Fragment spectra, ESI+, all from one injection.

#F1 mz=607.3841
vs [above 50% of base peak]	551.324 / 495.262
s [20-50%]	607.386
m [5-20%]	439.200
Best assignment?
Ion C38H56O4P+, likely [M+H]+ of C38H55O4P; structure open. Confidence 0.84. It comes off at 50.3 min.
Annotated peaks: 439.200 C26H32O4P+; 495.262 C30H40O4P+; 551.324 C34H48O4P+ (loss of C4H8); 607.386 C38H56O4P+ precursor
Possible structures for C38H55O4P [M+H]+ (probability): CC(C)(C)c1ccc(OP(=O)(Oc2ccc(C(C)(C)C)cc2C(C)(C)C)Oc2ccc(C(C)(C)C)cc2C(C)(C)C)cc1 (in silico): 16%; (2-tert-butylphenyl) bis(2,4-ditert-butylphenyl) phosphate, CC(C)(C)c1ccc(OP(=O)(Oc2ccccc2C(C)(C)C)Oc2ccc(C(C)(C)C)cc2C(C)(C)C)c(C(C)(C)C)c1: 4%; not listed: 80%

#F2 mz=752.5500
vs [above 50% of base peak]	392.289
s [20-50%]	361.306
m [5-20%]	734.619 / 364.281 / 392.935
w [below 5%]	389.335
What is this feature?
Best ion formula, uncertain: C43H79NO7P+. A better scan would help confirm this. Confidence 0.74. It comes off at 51.5 min.
Annotated peaks: 361.306 C24H41O2+; 364.281 C22H38NO3+; 392.289 C20H43NO4P+

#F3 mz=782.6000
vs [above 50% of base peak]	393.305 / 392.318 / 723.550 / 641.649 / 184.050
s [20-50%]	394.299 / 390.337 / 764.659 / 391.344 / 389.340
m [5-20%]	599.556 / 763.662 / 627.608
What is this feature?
Best ion formula, uncertain: C45H85NO7P+. Confidence 0.71. It comes off at 52.6 min.
Annotated peaks: 389.340 C26H45O2+; 723.550 C42H78NO6P+•

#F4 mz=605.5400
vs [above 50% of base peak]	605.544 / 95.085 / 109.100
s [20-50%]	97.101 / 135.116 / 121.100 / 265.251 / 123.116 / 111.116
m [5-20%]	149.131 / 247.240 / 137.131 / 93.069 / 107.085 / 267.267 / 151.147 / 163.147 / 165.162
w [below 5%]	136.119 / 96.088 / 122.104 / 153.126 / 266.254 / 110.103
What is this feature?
Small ions: 165.162 C12H21+, 163.147 C12H19+, 151.147 C11H19+, 149.131 C11H17+, 137.131 C10H17+, 135.116 C10H15+, 123.116 C9H15+, 121.100 C9H13+, 111.116 C8H15+, 109.100 C8H13+, 107.085 C8H11+, 97.101 C7H13+, 95.085 C7H11+, 93.069 C7H9+. Ranked ion formulas (unconfirmed): C34H73N2O6+ (92% of fragment height). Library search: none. It comes off at 53.6 min.

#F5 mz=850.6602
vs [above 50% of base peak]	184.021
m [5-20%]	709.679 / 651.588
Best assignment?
Best ion formula, uncertain: C50H93NO7P+. A better scan would help confirm this. Much of the strong signal is not assigned to this ion. It comes off at 54.0 min.

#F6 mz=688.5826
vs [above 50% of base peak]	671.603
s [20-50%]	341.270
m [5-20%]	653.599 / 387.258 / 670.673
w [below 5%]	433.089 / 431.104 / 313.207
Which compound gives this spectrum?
Best ion formula, uncertain: C43H78NO5+. A better scan would help confirm this. Much of the strong signal is not assigned to this ion. It comes off at 54.3 min.

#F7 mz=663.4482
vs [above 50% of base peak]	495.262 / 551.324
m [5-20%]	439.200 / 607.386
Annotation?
Likely Tris(2,4-di-tert-butylphenyl)phosphate, CC(C)(C)c1ccc(OP(=O)(Oc2ccc(C(C)(C)C)cc2C(C)(C)C)Oc2ccc(C(C)(C)C)cc2C(C)(C)C)c(C(C)(C)C)c1 or a close isomer (C42H63O4P, [M+H]+). Likely class: Organic phosphoric acids and derivatives. Confidence 0.75. It comes off at 55.3 min.
Annotated peaks: 439.200 C26H32O4P+; 495.262 C30H40O4P+; 551.324 C34H48O4P+; 607.386 C38H56O4P+ (loss of C4H8)
Possible structures for C42H63O4P [M+H]+ (probability): Tris(2,4-di-tert-butylphenyl)phosphate, CC(C)(C)c1ccc(OP(=O)(Oc2ccc(C(C)(C)C)cc2C(C)(C)C)Oc2ccc(C(C)(C)C)cc2C(C)(C)C)c(C(C)(C)C)c1: 40%; tris(3,5-ditert-butylphenyl) phosphate, CC(C)(C)c1cc(OP(=O)(Oc2cc(C(C)(C)C)cc(C(C)(C)C)c2)Oc2cc(C(C)(C)C)cc(C(C)(C)C)c2)cc(C(C)(C)C)c1: 4%; not listed: 56%

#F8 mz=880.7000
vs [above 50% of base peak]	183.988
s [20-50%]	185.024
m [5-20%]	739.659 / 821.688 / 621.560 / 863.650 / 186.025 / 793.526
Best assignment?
Best ion formula, uncertain: C52H97NO7P+. The selected precursor is its M+2 isotope peak. It comes off at 57.6 min.

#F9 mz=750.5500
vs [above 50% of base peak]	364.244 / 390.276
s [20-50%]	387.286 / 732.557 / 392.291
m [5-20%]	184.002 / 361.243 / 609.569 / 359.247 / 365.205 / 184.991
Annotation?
Ranked ion formulas (unconfirmed): C40H82NO7P2+ (83% of fragment height). If right, neutral C40H81NO7P2, [M+H]+. If C40H82NO7P2+: peaks explained: 392.291 C27H38NO+, 390.276 C27H36NO+, 387.286 C25H39O3+, 364.244 C21H34NO4+. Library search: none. It comes off at 58.4 min.

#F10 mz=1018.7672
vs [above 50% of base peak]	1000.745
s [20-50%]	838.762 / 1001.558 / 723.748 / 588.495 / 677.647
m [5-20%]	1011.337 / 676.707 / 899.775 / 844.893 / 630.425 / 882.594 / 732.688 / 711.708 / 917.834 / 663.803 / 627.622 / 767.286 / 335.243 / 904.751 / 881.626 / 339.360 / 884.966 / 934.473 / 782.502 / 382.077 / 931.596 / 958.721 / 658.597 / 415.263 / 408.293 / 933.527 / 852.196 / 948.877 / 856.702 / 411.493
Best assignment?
Best ion formula, uncertain: C56H108NO14+. It comes off at 58.7 min.

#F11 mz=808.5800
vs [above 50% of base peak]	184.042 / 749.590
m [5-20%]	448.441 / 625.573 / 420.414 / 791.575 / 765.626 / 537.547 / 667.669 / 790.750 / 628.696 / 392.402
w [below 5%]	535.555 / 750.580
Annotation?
Tentatively the lipid PC 36:2 (C44H84NO8P, [M+Na]+). Another ion of the same compound would help confirm this. Confidence 0.56. It comes off at 60.9 min.
Annotated peaks: 420.414 C26H55NNaO+; 625.573 C39H77O5+; 791.575 C44H83NNaO7P+•

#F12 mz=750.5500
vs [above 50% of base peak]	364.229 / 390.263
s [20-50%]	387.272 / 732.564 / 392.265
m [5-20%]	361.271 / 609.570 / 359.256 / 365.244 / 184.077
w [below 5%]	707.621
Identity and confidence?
Ranked ion formulas (unconfirmed): C40H82NO7P2+ (80% of fragment height). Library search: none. It comes off at 62.5 min.

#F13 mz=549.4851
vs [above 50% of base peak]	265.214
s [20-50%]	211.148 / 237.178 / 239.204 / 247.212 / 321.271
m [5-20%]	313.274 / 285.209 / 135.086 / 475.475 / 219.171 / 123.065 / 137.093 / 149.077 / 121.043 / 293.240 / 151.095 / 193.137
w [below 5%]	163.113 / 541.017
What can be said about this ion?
Best ion formula, uncertain: C35H65O4+. A better scan would help confirm this. It comes off at 67.5 min.

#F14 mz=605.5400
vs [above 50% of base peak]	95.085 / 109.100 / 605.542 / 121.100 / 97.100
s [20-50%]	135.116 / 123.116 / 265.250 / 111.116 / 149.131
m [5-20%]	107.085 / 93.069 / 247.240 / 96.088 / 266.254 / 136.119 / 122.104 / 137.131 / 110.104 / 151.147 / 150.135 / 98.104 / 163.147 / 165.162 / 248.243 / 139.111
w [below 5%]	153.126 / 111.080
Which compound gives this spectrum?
Small ions: 165.162 C12H21+, 163.147 C12H19+, 151.147 C11H19+, 149.131 C11H17+, 139.111 C9H15O+, 137.131 C10H17+, 135.116 C10H15+, 123.116 C9H15+, 121.100 C9H13+, 111.116 C8H15+, 109.100 C8H13+, 107.085 C8H11+, 97.100 C7H13+, 95.085 C7H11+, 93.069 C7H9+. Ranked ion formulas (unconfirmed): C34H73N2O6+ (80% of fragment height). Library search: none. It comes off at 68.9 min.

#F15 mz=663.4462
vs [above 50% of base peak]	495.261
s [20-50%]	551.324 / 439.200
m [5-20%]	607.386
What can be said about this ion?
Likely Tris(2,4-di-tert-butylphenyl)phosphate, CC(C)(C)c1ccc(OP(=O)(Oc2ccc(C(C)(C)C)cc2C(C)(C)C)Oc2ccc(C(C)(C)C)cc2C(C)(C)C)c(C(C)(C)C)c1 or a close isomer (C42H63O4P, [M+H]+). Likely class: Organic phosphoric acids and derivatives. Confidence 0.75. It comes off at 69.0 min.
Annotated peaks: 439.200 C26H32O4P+; 495.261 C30H40O4P+; 551.324 C34H48O4P+; 607.386 C38H56O4P+ (loss of C4H8)
Possible structures for C42H63O4P [M+H]+ (probability): Tris(2,4-di-tert-butylphenyl)phosphate, CC(C)(C)c1ccc(OP(=O)(Oc2ccc(C(C)(C)C)cc2C(C)(C)C)Oc2ccc(C(C)(C)C)cc2C(C)(C)C)c(C(C)(C)C)c1: 43%; tris(3,5-ditert-butylphenyl) phosphate, CC(C)(C)c1cc(OP(=O)(Oc2cc(C(C)(C)C)cc(C(C)(C)C)c2)Oc2cc(C(C)(C)C)cc(C(C)(C)C)c2)cc(C(C)(C)C)c1: 4%; not listed: 53%

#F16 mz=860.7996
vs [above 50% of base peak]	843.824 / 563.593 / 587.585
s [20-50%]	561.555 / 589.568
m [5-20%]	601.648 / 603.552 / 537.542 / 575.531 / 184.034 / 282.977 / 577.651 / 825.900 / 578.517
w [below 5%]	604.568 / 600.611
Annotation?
Best ion formula, uncertain: C55H106NO5+. A better scan would help confirm this. It comes off at 70.2 min.

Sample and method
Species: Homo sapiens
Acquired on: LTQ Orbitrap Velos
Preparation in this study: Lipids extracted from infected cells; LC-MS on LTQ Orbitrap Velos in positive ionization mode.
Dose: MOI 5
Treatment: mock infection
Time: 24 h post-infection
Strain: 2B4
Material: cells
Method: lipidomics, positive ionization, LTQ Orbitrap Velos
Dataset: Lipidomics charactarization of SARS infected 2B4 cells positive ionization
Keywords: proteomics
